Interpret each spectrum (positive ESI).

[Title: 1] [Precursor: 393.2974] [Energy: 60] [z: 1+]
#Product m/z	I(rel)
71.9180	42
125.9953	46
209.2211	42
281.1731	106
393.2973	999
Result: Ion formula probably C22H42NaO4+. Eluted at 772 s.

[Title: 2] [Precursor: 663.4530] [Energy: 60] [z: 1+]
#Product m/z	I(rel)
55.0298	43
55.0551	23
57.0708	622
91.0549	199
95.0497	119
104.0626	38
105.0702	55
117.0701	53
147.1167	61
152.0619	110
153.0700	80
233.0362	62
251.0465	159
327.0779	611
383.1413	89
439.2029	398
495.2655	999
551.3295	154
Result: Fragments with one fitting formula: 117.0701 C9H9+, 105.0702 C8H9+, 95.0497 C6H7O+, 91.0549 C7H7+. Eluted at 772 s.

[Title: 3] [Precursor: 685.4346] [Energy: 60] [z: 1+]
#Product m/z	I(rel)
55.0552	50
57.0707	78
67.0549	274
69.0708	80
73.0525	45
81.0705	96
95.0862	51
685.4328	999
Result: Fragments with one fitting formula: 95.0862 C7H11+, 81.0705 C6H9+, 67.0549 C5H7+. Eluted at 772 s.

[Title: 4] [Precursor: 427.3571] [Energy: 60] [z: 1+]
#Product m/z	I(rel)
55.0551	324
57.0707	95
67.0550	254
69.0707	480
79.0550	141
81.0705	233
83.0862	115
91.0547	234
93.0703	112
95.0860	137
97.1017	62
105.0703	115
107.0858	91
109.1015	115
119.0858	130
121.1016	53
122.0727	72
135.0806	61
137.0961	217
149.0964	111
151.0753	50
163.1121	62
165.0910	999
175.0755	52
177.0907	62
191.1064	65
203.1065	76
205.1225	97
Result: [M+H]+ of C29H46O2; a weak lead is CC(C)=CCCC(C)=CCCC(C)CCCC1(C)CCc2c(C)c(O)c(C)c(C)c2O1 or something close to it. Likely class: Prenol lipids. Eluted at 774 s.
Structure candidates for C29H46O2 [M+H]+, most likely first: CC(C)=CCCC(C)=CCCC(C)CCCC1(C)CCc2c(C)c(O)c(C)c(C)c2O1: 0.31 | none of these: 0.69
Peak formulas, by exact mass: 55.0551 C4H7+ | 57.0707 C4H9+ | 67.0550 C5H7+ | 69.0707 C5H9+ | 79.0550 C6H7+ | 81.0705 C6H9+ | 83.0862 C6H11+ | 91.0547 C7H7+ | 93.0703 C7H9+ | 95.0860 C7H11+ | 97.1017 C7H13+ | 105.0703 C8H9+ | 107.0858 C8H11+ | 109.1015 C8H13+ | 119.0858 C9H11+ | 121.1016 C9H13+ | 135.0806 C9H11O+ | 137.0961 C9H13O+ | 149.0964 C10H13O+ | 151.0753 C9H11O2+ | 163.1121 C11H15O+ | 165.0910 C10H13O2+ | 175.0755 C11H11O2+ | 205.1225 C13H17O2+

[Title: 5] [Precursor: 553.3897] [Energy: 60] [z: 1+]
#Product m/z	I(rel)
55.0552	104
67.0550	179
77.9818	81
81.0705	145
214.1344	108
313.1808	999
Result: Fragments with one fitting formula: 81.0705 C6H9+, 67.0550 C5H7+. Eluted at 781 s.

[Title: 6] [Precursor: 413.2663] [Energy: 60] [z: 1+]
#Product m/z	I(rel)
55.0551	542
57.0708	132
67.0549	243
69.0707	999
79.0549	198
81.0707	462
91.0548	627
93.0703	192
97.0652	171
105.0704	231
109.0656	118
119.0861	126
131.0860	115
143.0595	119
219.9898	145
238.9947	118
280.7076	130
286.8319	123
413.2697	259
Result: Ion formula probably C24H38NaO4+. Eluted at 781 s.
Peak formulas, by exact mass: 55.0551 C4H7+ | 57.0708 C4H9+ | 67.0549 C5H7+ | 69.0707 C5H9+ | 79.0549 C6H7+ | 81.0707 C6H9+ | 91.0548 C7H7+ | 93.0703 C7H9+ | 97.0652 C6H9O+ | 105.0704 C8H9+ | 109.0656 C7H9O+ | 119.0861 C9H11+ | 131.0860 C10H11+ | 413.2697 C24H38NaO4+ (precursor)

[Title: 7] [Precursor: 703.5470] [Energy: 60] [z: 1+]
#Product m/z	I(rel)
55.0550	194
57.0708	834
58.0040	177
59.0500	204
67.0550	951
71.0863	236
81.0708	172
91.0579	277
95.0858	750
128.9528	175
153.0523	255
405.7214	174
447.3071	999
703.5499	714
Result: Fragments with one fitting formula: 95.0858 C7H11+, 71.0863 C5H11+, 55.0550 C4H7+. Eluted at 781 s.

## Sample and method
Species: Rattus norvegicus
Instrument: Thermo Q Exactive Orbitrap
Dose: 0.07875 g/kg body weight
Health: CCl4-induced liver fibrosis
Treatment: Rhododendron molle extract
Time: 2 weeks
Material: feces
Run details: concentration: 0.07875g/kg (body weight)
Project: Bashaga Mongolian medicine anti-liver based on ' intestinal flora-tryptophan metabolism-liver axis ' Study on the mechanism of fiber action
